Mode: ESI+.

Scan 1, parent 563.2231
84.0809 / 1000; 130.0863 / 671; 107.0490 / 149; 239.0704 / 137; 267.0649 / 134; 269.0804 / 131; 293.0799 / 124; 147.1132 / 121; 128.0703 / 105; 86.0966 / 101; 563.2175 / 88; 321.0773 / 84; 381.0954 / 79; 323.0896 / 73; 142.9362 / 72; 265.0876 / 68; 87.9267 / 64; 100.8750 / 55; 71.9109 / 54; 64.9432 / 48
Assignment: C27H35N2O11+; most likely C27H34N2O11 as [M+H]+. No structure assigned. Estimated probability 0.70. Eluted at 1.1 min.
Fragment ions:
  563.2175 precursor
  293.0799 C18H13O4+
  269.0804 C16H13O4+
  267.0649 C16H11O4+
  239.0704 C15H11O3+
  147.1132 C6H15N2O2+
  130.0863 C6H12NO2+
  128.0703 C6H10NO2+
  107.0490 C7H7O+
  86.0966 C5H12N+
  84.0809 C5H10N+

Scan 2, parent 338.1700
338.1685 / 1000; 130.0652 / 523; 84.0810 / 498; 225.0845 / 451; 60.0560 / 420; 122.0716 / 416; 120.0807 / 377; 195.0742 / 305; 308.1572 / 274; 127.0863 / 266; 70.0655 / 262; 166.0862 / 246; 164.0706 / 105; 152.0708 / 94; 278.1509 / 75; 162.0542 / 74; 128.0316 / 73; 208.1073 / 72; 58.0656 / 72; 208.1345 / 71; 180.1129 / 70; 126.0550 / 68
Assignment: C14H25N3NaO5+; most likely C14H25N3O5 as [M+Na]+. No structure assigned. Estimated probability 0.85. Eluted at 1.3 min.
Fragment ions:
  338.1685 precursor
  308.1572 C13H23N3NaO4+
  278.1509 C14H20N3O3+
  225.0845 C8H14N2NaO4+
  208.1073 C10H14N3O2+
  195.0742 C7H12N2NaO3+
  180.1129 C9H14N3O+
  166.0862 C9H12NO2+
  164.0706 C9H10NO2+
  162.0542 C9H8NO2+
  152.0708 C8H10NO2+
  130.0652 C9H8N+
  128.0316 C3H7NNaO3+
  127.0863 C6H11N2O+
  126.0550 C6H8NO2+
  122.0716 C6H8N3+
  120.0807 C8H10N+
  84.0810 C5H10N+
  70.0655 C4H8N+
  58.0656 C3H8N+

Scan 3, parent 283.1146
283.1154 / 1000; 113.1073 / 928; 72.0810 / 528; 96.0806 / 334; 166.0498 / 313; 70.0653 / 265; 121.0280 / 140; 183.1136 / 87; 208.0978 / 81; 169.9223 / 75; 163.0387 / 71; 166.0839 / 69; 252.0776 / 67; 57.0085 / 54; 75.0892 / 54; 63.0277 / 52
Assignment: Tentative formulas, best first: C10H15N6O4+ 0.54. If right, neutral C10H14N6O4, [M+H]+. Under C10H15N6O4+: assigned ions: 113.1073 C6H13N2+, 96.0806 C6H10N+, 72.0810 C4H10N+, 70.0653 C4H8N+. Eluted at 1.1 min.

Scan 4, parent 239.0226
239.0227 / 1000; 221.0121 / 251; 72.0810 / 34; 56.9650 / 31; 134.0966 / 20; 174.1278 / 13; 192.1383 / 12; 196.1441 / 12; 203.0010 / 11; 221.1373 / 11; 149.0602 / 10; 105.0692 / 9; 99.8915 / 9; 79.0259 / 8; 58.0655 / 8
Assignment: Losses from the precursor: H2O to 221.0121. Eluted at 1.2 min.

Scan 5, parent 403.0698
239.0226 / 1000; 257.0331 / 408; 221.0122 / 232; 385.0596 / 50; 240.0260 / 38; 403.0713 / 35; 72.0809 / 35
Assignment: Tentative formulas, best first: C17H15N4O6S+ 0.56. If right, neutral C17H14N4O6S, [M+H]+. Under C17H15N4O6S+: fragments: 385.0596 C17H13N4O5S+, 257.0331 C8H9N4O4S+, 239.0226 C8H7N4O3S+. Eluted at 1.2 min.

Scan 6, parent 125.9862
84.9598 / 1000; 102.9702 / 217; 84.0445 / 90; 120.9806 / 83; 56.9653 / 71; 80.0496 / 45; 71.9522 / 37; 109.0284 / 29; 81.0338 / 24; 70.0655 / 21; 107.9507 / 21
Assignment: Reads as calcium adduct ion (CaC3H4NO2+). Estimated probability 0.65. Eluted at 1.1 min.

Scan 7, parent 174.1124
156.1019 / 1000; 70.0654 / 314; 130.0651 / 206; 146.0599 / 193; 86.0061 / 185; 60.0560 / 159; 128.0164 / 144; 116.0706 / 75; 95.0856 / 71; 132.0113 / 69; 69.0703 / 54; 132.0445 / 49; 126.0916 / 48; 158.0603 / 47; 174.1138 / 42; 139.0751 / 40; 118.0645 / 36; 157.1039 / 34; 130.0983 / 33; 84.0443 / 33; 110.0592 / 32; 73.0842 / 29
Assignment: C8H16NO3+; most likely C8H15NO3 as [M+H]+. No structure assigned. Estimated probability 0.86. Eluted at 1.1 min.
Chance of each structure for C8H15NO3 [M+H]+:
  swainsonine, OC1CN2CCCC(O)C2C1O (13%)
  Hyacinthacine A2, OCC1C(O)C(O)C2CCCN12 (4%)
  something else (83%)
Fragment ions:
  174.1138 precursor
  156.1019 C8H14NO2+
  139.0751 C8H11O2+
  126.0916 C7H12NO+
  116.0706 C5H10NO2+
  95.0856 C7H11+
  70.0654 C4H8N+
  69.0703 C5H9+

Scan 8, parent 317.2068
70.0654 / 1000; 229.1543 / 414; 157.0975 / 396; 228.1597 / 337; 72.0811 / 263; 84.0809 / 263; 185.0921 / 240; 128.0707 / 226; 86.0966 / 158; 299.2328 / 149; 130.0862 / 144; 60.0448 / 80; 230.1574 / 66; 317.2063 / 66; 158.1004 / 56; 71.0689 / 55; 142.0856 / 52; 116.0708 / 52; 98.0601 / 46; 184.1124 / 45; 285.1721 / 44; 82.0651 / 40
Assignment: Tentative composition C15H29N2O5+. Estimated probability 0.70. Eluted at 1.2 min.
Fragment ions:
  317.2063 precursor
  229.1543 C11H21N2O3+
  228.1597 C12H22NO3+
  185.0921 C8H13N2O3+
  184.1124 C13H14N+
  157.0975 C7H13N2O2+
  142.0856 C7H12NO2+
  130.0862 C6H12NO2+
  128.0707 C6H10NO2+
  116.0708 C5H10NO2+
  98.0601 C5H8NO+
  86.0966 C5H12N+
  84.0809 C5H10N+
  72.0811 C4H10N+
  70.0654 C4H8N+
  60.0448 C2H6NO+

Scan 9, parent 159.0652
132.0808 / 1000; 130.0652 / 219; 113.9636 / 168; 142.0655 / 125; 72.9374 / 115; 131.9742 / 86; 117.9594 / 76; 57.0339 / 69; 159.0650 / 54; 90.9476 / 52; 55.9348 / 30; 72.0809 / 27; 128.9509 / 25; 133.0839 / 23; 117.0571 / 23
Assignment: Tentative composition C7H11O4+. The call may need more than this one scan. Much of the strong signal is not assigned to this ion. Eluted at 1.1 min.

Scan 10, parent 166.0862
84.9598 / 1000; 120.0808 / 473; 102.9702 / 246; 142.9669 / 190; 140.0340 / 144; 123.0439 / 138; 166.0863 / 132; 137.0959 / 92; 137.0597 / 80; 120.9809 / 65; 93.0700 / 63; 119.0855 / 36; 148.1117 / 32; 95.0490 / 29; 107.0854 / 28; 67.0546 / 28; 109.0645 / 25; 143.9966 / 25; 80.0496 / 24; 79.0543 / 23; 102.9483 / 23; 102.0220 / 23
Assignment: The ion is C9H12NO2+. Much of the strong signal is not assigned to this ion. Eluted at 1.1 min.

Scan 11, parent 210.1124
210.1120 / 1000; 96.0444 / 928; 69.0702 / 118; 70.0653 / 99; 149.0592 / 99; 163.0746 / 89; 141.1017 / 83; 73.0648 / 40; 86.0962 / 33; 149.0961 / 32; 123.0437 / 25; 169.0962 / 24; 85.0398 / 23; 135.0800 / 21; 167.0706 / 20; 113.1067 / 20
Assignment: Tentative composition C11H16NO3+. Estimated probability 0.58. Eluted at 1.2 min.
Chance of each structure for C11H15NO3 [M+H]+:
  6-(4-oxo-1-pyridinyl)hexanoic acid, O=C(O)CCCCCn1ccc(=O)cc1 (11%)
  6-pyridin-3-yloxyhexanoic acid, O=C(O)CCCCCOc1cccnc1 (5%)
  something else (84%)
Fragment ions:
  210.1120 precursor
  163.0746 C10H11O2+
  149.0592 C9H9O2+
  96.0444 C5H6NO+
  73.0648 C4H9O+
  70.0653 C4H8N+
  69.0702 C5H9+

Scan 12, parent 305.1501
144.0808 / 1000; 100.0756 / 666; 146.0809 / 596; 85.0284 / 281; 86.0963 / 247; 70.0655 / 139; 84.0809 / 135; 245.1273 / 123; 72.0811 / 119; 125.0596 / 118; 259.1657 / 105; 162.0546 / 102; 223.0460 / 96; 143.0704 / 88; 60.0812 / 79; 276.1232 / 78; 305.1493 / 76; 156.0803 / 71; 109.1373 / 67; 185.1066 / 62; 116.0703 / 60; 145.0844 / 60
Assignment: Tentative composition C16H21N2O4+. This ion alone may not settle the call. Estimated probability 0.59. Eluted at 1.2 min.
Fragment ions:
  305.1493 precursor
  276.1232 C15H18NO4+
  245.1273 C14H17N2O2+
  185.1066 C12H13N2+
  162.0546 C9H8NO2+
  156.0803 C11H10N+
  146.0809 C6H12NO3+
  144.0808 C10H10N+
  143.0704 C7H11O3+
  125.0596 C7H9O2+
  116.0703 C5H10NO2+
  100.0756 C5H10NO+
  86.0963 C5H12N+
  85.0284 C4H5O2+
  84.0809 C5H10N+
  72.0811 C4H10N+
  70.0655 C4H8N+
  60.0812 C3H10N+

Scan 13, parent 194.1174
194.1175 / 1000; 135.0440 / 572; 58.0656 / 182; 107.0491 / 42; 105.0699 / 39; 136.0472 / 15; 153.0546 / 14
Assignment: Tentatively (4-carboxyphenyl)methyl-trimethylazanium, C[N+](C)(C)Cc1ccc(C(=O)O)cc1 or a related isomer (C11H16NO2, [M]+). Estimated probability 0.52. Eluted at 1.2 min.
Chance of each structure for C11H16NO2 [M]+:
  (4-carboxyphenyl)methyl-trimethylazanium, C[N+](C)(C)Cc1ccc(C(=O)O)cc1 (35%)
  (3-carboxyphenyl)methyl-trimethylazanium, C[N+](C)(C)Cc1cccc(C(=O)O)c1 (6%)
  something else (59%)
Fragment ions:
  194.1175 precursor
  135.0440 C8H7O2+
  107.0491 C7H7O+
  105.0699 C8H9+
  58.0656 C3H8N+

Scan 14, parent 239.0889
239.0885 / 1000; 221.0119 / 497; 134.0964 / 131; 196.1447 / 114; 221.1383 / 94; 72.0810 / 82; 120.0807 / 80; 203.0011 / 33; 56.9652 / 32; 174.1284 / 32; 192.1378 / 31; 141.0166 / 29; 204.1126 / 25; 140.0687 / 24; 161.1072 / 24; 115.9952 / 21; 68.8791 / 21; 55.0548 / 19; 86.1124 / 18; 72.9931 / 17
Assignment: Small ions: 134.0964 C9H12N+, 120.0807 C8H10N+, 72.0810 C4H10N+. Eluted at 1.2 min.

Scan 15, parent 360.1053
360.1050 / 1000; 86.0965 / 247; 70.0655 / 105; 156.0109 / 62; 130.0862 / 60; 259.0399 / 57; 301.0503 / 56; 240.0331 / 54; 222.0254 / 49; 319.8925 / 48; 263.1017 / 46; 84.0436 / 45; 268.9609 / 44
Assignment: Small ions: 130.0862 C6H12NO2+, 86.0965 C5H12N+, 70.0655 C4H8N+. Eluted at 1.2 min.

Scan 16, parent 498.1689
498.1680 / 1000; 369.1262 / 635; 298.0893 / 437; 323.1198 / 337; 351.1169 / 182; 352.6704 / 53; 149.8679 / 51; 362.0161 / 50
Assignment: Likely (anNAM)-Ae, CC(=O)NC1C2OCC(O2)C(O)C1OC(C)C(=O)NC(C)C(=O)NC(CCC(=O)O)C(=O)O or a close isomer (C19H29N3O11, [M+Na]+). Likely class: Carboxylic acids and derivatives. A better scan would help confirm this. Estimated probability 0.80. Eluted at 1.1 min.
Chance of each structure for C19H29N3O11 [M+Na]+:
  (anNAM)-Ae, CC(=O)NC1C2OCC(O2)C(O)C1OC(C)C(=O)NC(C)C(=O)NC(CCC(=O)O)C(=O)O (80%)
  something else (20%)
Fragment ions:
  498.1680 precursor
  369.1262 C14H22N2NaO8+
  351.1169 C14H20N2NaO7+

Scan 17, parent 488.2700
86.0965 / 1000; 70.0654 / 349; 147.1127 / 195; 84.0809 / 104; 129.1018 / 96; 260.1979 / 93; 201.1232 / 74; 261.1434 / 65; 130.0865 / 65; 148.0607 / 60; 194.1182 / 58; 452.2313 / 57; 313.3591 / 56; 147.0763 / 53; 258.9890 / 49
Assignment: Small ions: 148.0607 C5H10NO4+, 147.1127 C6H15N2O2+, 147.0763 C5H11N2O3+, 130.0865 C6H12NO2+, 86.0965 C5H12N+, 84.0809 C5H10N+, 70.0654 C4H8N+. Eluted at 1.1 min.

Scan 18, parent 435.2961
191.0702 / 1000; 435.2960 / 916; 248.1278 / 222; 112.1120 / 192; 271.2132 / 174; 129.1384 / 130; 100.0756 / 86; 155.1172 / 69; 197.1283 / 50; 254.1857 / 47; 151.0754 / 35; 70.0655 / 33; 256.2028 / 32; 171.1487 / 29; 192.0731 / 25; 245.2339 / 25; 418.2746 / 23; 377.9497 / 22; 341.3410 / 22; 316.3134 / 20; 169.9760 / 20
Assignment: Tentative formulas, best first: C23H39N4O4+ 0.39. Small ions: 129.1384 C7H17N2+, 112.1120 C7H14N+, 100.0756 C5H10NO+. Eluted at 1.2 min.

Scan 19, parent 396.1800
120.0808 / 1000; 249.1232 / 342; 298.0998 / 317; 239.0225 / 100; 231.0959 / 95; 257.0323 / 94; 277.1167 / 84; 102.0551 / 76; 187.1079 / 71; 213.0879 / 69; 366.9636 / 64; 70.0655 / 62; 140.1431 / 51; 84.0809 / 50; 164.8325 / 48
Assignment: Small ions: 140.1431 C9H18N+, 120.0808 C8H10N+, 102.0551 C4H8NO2+, 70.0655 C4H8N+. Eluted at 1.2 min.

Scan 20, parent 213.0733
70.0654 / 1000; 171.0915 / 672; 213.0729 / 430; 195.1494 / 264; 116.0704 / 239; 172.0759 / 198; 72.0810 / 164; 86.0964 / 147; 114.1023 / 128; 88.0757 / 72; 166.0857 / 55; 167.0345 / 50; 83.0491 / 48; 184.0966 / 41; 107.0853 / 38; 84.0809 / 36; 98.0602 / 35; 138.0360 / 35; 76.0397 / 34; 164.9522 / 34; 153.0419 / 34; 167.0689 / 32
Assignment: Small ions: 70.0654 C4H8N+. Eluted at 1.2 min.

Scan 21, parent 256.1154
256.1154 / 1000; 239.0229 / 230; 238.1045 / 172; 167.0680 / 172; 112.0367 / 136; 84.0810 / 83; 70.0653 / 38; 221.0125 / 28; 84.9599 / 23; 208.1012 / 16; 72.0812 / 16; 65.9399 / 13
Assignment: C10H19NNaO5+; most likely C10H19NO5 as [M+Na]+. No structure assigned. Estimated probability 0.97. Eluted at 1.2 min.
Fragment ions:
  256.1154 precursor
  238.1045 C10H17NNaO4+
  167.0680 C7H12NaO3+
  112.0367 C3H7NNaO2+
  84.0810 C5H10N+
  72.0812 C4H10N+
  70.0653 C4H8N+

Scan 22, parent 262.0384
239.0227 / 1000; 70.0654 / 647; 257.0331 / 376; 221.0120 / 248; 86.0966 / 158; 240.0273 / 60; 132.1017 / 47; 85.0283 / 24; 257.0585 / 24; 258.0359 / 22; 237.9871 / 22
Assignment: Reads as metal adduct ion. Estimated probability 0.54. Eluted at 1.2 min.

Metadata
Sample origin: Homo sapiens
MS platform: Q Exactive
Preparation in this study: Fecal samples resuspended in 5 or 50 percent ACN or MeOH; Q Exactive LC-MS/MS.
Material: feces
Extract: 5% acetonitrile
Study: Fecal characterization test dataset
Tags: feces
